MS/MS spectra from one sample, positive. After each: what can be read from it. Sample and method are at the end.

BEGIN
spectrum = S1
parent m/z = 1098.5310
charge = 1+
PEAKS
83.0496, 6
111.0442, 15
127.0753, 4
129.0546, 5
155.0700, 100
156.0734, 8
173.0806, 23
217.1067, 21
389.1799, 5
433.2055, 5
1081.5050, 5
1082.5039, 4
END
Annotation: C50H84NO25+; most likely C50H80O25 as [M+NH4]+. No structure assigned. Retention 371 s.
Fragment ions: 1081.5050: C50H81O25+ loss of NH3; 433.2055: C20H33O10+; 389.1799: C18H29O9+; 217.1067: C10H17O5+; 173.0806: C8H13O4+; 129.0546: C6H9O3+; 127.0753: C7H11O2+; 111.0442: C6H7O2+; 83.0496: C5H7O+

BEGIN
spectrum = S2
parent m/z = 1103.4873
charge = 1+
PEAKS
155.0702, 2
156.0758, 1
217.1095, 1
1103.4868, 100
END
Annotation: Ion formula probably C52H79O25+. A better scan would help confirm this. Retention 360 s.
Possible structures for C52H78O25 [M+H]+ (probability): COCC1OC(OC2C(COCc3ccccc3)OC(C)C(OC)C2OC)C(OC)C(OC)C1OC1OC(CO)C(OC2OC(CO)C(OC3OC4COC(c5ccccc5)OC4C(O)C3O)C(O)C2O)C(OC)C1OC 0.11; other 0.89

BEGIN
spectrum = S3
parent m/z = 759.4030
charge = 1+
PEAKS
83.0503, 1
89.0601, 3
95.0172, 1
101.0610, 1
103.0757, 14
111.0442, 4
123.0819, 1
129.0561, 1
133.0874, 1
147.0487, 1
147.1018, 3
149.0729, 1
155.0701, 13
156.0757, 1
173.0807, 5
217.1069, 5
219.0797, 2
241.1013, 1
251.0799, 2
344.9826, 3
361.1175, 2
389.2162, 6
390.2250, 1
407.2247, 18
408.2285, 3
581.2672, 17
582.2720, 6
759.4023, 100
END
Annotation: Fragments with one fitting formula: 123.0819 C8H11O+, 101.0610 C5H9O2+, 89.0601 C4H9O2+, 83.0503 C5H7O+. Retention 364 s.

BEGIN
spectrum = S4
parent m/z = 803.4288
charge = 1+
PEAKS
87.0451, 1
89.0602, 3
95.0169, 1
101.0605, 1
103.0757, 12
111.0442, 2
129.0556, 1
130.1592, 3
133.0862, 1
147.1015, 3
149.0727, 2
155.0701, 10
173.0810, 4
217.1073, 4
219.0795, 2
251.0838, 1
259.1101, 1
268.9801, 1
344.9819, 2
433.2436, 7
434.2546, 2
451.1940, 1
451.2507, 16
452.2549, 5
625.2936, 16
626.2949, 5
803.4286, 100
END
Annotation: Fragments with one fitting formula: 130.1592 C8H20N+, 89.0602 C4H9O2+. Retention 364 s.

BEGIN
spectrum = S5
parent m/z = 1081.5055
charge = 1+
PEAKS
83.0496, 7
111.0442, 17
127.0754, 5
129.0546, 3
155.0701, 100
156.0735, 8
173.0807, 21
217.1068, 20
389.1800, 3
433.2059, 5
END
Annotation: Ion formula probably C50H81O25+. Retention 360 s.
Fragment ions: 433.2059: C20H33O10+; 217.1068: C10H17O5+; 173.0807: C8H13O4+; 127.0754: C7H11O2+; 111.0442: C6H7O2+; 83.0496: C5H7O+

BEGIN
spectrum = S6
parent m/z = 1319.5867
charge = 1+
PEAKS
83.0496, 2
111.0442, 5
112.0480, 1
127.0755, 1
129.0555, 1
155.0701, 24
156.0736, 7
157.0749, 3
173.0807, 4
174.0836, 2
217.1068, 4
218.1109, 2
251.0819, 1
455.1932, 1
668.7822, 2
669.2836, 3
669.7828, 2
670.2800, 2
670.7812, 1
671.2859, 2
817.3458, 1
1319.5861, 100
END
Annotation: C60H96NaO30+; most likely C30H48O15 as [2M+Na]+. No structure assigned. Another ion of the same compound would help confirm this. Retention 372 s.
Fragment ions: 1319.5861: C60H96NaO30+ (precursor); 173.0807: C8H13O4+; 129.0555: C6H9O3+; 127.0755: C7H11O2+; 111.0442: C6H7O2+; 83.0496: C5H7O+

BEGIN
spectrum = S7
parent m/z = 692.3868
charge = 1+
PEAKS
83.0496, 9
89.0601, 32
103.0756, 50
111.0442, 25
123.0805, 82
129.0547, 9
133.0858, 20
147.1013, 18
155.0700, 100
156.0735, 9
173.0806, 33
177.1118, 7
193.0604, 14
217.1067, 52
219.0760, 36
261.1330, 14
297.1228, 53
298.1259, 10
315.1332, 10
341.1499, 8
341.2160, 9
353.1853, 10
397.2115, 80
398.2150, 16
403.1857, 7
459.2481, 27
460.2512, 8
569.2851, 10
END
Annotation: Fragments with one fitting formula: 89.0601 C4H9O2+. Retention 365 s.

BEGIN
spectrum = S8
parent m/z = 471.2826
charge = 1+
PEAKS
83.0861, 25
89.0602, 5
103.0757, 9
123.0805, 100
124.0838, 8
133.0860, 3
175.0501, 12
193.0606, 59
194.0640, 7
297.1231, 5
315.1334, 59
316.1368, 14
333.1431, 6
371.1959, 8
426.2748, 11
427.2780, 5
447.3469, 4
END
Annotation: Ion formula probably C27H39N2O5+. Retention 372 s.
Fragment ions: 371.1959: C21H27N2O4+; 333.1431: C17H21N2O5+; 315.1334: C17H19N2O4+; 297.1231: C17H17N2O3+; 193.0606: C9H9N2O3+; 175.0501: C9H7N2O2+; 123.0805: C8H11O+; 103.0757: C5H11O2+; 83.0861: C6H11+

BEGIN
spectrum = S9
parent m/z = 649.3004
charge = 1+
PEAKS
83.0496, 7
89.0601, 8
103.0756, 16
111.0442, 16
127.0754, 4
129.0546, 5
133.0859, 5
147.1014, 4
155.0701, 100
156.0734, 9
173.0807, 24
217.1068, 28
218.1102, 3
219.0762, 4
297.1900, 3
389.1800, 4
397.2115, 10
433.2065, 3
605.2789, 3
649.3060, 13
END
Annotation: Ion formula probably C30H49O15+. Retention 366 s.
Fragment ions: 649.3060: C30H49O15+ (precursor); 389.1800: C18H29O9+; 217.1068: C10H17O5+; 173.0807: C8H13O4+; 147.1014: C7H15O3+; 129.0546: C6H9O3+; 127.0754: C7H11O2+; 111.0442: C6H7O2+; 103.0756: C5H11O2+; 89.0601: C4H9O2+; 83.0496: C5H7O+
Possible structures for C30H48O15 [M+H]+ (probability): O=C1CCCCC(=O)OCCOCCOC(=O)CCCCC(=O)OCCOCCOC(=O)CCCCC(=O)OCCOCCO1 (in silico) 0.22; other 0.78

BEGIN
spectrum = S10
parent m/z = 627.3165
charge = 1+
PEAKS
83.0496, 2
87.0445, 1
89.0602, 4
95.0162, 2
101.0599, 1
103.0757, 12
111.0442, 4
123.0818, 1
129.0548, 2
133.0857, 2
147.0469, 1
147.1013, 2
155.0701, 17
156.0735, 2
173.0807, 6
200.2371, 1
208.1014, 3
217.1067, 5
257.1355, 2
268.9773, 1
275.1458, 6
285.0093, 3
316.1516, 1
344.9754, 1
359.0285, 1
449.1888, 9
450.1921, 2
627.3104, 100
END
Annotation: Fragments with one fitting formula: 123.0818 C8H11O+, 89.0602 C4H9O2+, 87.0445 C4H7O2+. Retention 370 s.

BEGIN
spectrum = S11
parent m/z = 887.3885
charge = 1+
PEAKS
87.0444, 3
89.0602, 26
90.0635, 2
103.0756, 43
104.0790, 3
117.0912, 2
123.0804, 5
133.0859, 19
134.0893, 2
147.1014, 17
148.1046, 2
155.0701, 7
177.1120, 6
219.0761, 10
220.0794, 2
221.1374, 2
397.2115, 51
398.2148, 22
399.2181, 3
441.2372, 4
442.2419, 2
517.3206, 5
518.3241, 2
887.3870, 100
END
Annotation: C40H64NaO20+; most likely C40H64O20 as [M+Na]+. No structure assigned. Another ion of the same compound would help confirm this. Retention 363 s.
Fragment ions: 887.3870: C40H64NaO20+ (precursor); 441.2372: C19H37O11+; 177.1120: C8H17O4+; 147.1014: C7H15O3+; 123.0804: C8H11O+; 103.0756: C5H11O2+; 89.0602: C4H9O2+; 87.0444: C4H7O2+

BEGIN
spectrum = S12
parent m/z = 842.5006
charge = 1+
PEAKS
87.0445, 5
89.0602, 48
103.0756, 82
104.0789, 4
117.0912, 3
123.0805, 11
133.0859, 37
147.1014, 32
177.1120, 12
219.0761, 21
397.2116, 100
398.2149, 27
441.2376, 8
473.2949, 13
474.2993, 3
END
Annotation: Fragments with one fitting formula: 89.0602 C4H9O2+, 87.0445 C4H7O2+. Retention 362 s.

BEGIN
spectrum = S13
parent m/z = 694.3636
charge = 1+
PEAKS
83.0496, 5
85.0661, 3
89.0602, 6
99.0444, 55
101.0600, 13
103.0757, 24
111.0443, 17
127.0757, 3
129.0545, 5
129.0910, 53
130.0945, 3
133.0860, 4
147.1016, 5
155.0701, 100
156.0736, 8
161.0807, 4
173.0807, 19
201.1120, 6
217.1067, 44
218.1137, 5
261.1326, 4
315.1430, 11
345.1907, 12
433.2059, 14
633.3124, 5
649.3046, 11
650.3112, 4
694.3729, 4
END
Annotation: Neutral losses: C2H7N to 649.3046. Fragments with one fitting formula: 89.0602 C4H9O2+. Ranked ion formulas (unconfirmed): C32H56NO15+, score 0.31. Retention 361 s.

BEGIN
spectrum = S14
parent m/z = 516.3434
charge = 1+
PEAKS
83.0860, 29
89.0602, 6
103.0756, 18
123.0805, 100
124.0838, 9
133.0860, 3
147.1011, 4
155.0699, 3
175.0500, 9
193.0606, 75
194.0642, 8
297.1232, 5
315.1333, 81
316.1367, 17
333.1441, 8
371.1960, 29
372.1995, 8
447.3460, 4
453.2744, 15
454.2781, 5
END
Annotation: Fragments with one fitting formula: 89.0602 C4H9O2+, 83.0860 C6H11+. Retention 368 s.

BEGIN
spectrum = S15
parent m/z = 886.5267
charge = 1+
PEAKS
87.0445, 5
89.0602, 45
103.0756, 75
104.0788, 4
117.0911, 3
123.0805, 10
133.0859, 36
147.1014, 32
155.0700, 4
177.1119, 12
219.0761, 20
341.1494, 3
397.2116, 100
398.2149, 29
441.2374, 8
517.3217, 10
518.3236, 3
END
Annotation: Ion formula probably C44H76N3O15+. Retention 361 s.
Fragment ions: 517.3217: C23H49O12+; 397.2116: C23H29N2O4+; 219.0761: C11H11N2O3+; 177.1119: C8H17O4+; 147.1014: C7H15O3+; 123.0805: C8H11O+; 103.0756: C5H11O2+; 89.0602: C4H9O2+; 87.0445: C4H7O2+

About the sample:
Organism or sample type: Homo sapiens
Mass spectrometer: Q Exactive
Study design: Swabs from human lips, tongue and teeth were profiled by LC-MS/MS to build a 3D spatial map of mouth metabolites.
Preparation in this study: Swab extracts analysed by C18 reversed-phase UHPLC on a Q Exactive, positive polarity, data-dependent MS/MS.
Method: C18 RP-UHPLC, Q Exactive, positive mode
Material: mouth swab
Dataset: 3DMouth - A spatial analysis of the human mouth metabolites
